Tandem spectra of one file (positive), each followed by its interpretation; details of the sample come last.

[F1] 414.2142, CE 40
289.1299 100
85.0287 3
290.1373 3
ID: Best ion formula, uncertain: C21H28N5O4+.
Peak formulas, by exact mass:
- 289.1299 = C14H17N4O3+

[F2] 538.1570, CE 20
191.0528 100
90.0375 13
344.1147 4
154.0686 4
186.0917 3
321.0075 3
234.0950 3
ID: Ranked ion formulas (unconfirmed): C25H32NO8S2+ (95% of fragment height). If C25H32NO8S2+: main product ions: 344.1147 C19H22NOS2+, 191.0528 C11H11OS+. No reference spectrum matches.

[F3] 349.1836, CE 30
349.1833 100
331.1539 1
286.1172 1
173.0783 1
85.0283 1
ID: Ion formula C14H30NaO8+; adduct and structure open. This ion alone may not settle the call.

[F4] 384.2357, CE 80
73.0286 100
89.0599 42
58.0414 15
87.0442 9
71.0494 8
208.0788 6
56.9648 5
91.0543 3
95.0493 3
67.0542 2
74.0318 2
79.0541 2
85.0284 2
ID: Fragments with one fitting formula: 89.0599 C4H9O2+, 87.0442 C4H7O2+, 73.0286 C3H5O2+, 71.0494 C4H7O+. Ranked ion formulas (unconfirmed): C18H35NNaO6+ (82% of fragment height). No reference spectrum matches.

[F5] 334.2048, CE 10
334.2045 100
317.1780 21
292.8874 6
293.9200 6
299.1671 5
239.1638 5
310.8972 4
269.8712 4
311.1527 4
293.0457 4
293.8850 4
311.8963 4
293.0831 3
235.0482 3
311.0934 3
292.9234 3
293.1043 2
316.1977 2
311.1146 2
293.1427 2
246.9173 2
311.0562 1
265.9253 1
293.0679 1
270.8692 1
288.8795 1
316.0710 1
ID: Mass differences fit NH3 to 317.1780, H2O + NH3 to 299.1671. Ranked ion formulas (unconfirmed): C16H32NO4S+ (11% of fragment height). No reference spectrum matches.

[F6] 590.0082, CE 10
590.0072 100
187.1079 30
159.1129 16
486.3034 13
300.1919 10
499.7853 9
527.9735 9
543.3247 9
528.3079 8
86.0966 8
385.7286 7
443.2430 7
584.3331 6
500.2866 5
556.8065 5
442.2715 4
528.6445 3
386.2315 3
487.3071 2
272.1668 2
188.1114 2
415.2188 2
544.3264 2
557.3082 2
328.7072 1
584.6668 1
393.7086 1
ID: Fragments with one fitting formula: 159.1129 C7H15N2O2+, 86.0966 C5H12N+. No formula scored well. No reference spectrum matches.

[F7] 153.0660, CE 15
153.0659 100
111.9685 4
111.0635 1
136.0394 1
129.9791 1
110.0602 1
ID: Ion formula C7H9N2O2+; adduct and structure open.

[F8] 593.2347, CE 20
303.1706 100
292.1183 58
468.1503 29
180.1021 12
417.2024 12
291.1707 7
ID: Mass differences fit C6H8O6 to 417.2024. Ranked ion formulas (unconfirmed): C28H37N2O12+ (100% of fragment height). If C28H37N2O12+: assigned ions: 468.1503 C21H26NO11+, 417.2024 C22H29N2O6+, 303.1706 C17H23N2O3+, 292.1183 C15H18NO5+, 291.1707 C16H23N2O3+, 180.1021 C10H14NO2+. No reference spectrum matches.

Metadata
Source given for the study: Homo sapiens
Title: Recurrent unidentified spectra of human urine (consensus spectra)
